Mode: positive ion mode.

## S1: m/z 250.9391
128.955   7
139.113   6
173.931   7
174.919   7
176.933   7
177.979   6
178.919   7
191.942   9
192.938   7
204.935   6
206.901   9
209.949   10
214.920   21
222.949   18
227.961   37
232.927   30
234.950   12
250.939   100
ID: Ion formula probably C4H5NaO7PS+. This scan alone may not settle the call. RT = 601 s

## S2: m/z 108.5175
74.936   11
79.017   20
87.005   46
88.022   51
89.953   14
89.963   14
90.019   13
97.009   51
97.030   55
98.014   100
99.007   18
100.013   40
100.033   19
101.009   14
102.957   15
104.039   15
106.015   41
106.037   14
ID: Unknown. RT = 599 s

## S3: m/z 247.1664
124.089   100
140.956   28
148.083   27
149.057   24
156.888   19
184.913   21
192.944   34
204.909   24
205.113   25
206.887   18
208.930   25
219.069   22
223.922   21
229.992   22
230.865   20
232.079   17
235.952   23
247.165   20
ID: Ion formula probably C16H23O2+. This scan alone may not settle the call. Some main peaks are unassigned, so the spectrum may be mixed. RT = 600 s

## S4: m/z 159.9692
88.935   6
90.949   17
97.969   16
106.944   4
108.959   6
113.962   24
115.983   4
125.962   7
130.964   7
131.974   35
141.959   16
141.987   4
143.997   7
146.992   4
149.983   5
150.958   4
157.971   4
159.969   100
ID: Likely inorganic or metal-containing ion. This scan alone may not settle the call. (p = 0.78). RT = 601 s

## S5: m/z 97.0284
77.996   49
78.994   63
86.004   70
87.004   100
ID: C5H5O2+; most likely C5H4O2 as [M+H]+. No structure assigned. Some main peaks are unassigned, so the spectrum may be mixed. RT = 600 s

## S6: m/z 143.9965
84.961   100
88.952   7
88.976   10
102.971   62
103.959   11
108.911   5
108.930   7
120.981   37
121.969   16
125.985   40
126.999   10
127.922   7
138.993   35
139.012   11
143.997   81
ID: Likely inorganic or metal-containing ion. (p = 0.80). RT = 601 s

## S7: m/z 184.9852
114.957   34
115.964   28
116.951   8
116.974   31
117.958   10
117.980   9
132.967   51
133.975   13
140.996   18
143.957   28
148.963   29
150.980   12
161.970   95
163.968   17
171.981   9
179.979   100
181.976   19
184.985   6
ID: Likely inorganic or metal-containing ion. (p = 0.80). RT = 599 s

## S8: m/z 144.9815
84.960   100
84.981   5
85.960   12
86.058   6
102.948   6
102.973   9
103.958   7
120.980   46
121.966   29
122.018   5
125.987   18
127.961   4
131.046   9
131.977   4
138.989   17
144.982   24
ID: Likely inorganic or metal-containing ion. (p = 0.80). RT = 599 s

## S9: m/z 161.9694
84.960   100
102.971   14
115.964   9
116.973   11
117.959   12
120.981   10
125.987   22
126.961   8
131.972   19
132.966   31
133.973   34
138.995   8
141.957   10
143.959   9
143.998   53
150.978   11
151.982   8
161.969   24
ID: Likely inorganic or metal-containing ion. (p = 0.80). RT = 599 s

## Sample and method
Source: Homo sapiens
Acquired on: maXis
Extract: ethanol-water 1:1
Material: facial skin swab
Method: C18 reverse phase, ESI positive, maXis
Clinical group: healthy
Project: Shiseido skin samples
